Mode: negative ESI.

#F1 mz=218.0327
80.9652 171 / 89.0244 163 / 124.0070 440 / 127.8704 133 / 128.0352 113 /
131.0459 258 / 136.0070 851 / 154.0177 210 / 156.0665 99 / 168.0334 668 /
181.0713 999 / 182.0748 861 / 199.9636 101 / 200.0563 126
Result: Not annotated. The spectrum may be mixed. Observed at 39 s. CE 30.

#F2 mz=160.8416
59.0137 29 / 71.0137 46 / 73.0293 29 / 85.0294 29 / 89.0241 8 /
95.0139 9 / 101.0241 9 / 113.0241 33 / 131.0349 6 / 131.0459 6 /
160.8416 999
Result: Not annotated. Observed at 39 s. CE 30.

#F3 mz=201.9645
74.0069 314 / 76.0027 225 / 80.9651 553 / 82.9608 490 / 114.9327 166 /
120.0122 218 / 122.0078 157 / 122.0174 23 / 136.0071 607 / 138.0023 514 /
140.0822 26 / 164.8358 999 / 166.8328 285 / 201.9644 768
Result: Best ion formula, uncertain: C3H5FNO4S2-. Observed at 39 s. CE 30.

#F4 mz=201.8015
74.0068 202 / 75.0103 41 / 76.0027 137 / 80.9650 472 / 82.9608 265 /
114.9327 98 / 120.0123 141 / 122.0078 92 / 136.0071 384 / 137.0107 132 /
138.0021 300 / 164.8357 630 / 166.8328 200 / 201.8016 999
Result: Reads as inorganic or metal-containing ion. This scan alone may not settle the call. The spectrum may be mixed. Observed at 39 s. CE 30.

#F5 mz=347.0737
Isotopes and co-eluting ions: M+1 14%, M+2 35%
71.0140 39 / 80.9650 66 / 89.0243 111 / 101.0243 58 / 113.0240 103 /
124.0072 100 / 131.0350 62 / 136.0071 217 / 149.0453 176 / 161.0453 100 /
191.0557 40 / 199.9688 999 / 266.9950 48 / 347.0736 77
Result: No annotation. Observed at 39 s. CE 30.

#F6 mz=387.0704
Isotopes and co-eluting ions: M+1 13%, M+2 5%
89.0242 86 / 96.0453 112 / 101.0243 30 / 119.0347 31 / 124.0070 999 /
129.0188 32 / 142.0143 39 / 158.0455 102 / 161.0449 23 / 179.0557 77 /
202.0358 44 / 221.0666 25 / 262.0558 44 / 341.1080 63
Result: Formula candidates: C13H16N4O8P- (95% of fragment height); C11H19N2O11S- (92% of fragment height). The first would be C13H17N4O8P as [M-H]-. If C13H16N4O8P-: fragments: 158.0455 C6H8NO4-, 96.0453 C5H6NO-, 89.0242 C3H5O3-. Observed at 40 s. CE 30.

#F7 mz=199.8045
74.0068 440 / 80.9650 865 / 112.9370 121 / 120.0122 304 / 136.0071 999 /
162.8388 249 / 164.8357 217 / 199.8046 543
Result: Reads as inorganic or metal-containing ion. This scan alone may not settle the call. The spectrum may be mixed. Observed at 38 s. CE 30.

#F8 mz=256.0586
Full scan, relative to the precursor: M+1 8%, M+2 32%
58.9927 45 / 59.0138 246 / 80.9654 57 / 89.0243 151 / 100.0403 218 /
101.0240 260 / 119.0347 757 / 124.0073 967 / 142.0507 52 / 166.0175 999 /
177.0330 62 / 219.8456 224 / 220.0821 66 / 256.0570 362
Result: The ion is C8H15ClNO6-. Class: Organooxygen compounds. Observed at 39 s. CE 30.
Peaks:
  256.0570 = C8H15ClNO6- (precursor)
  220.0821 = C8H14NO6- (HCl lost)
  142.0507 = C6H8NO3-
  124.0073 = C7H5Cl-•
  119.0347 = C4H7O4-
  101.0240 = C4H5O3-
  100.0403 = C4H6NO2-
  89.0243 = C3H5O3-
  59.0138 = C2H3O2-

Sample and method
Sample origin: Mus musculus
Mass spectrometer: Thermo Orbitrap Exploris 120
Preparation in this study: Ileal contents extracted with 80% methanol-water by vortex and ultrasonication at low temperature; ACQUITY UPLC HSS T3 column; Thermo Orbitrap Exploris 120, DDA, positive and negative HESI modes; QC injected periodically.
Sample: dose: 12 mg/kg; strain: C57BL/6J; extract: 80% methanol-water; treatment: sodium fluoride (gavage); material: ileal contents; time: 8 weeks
Data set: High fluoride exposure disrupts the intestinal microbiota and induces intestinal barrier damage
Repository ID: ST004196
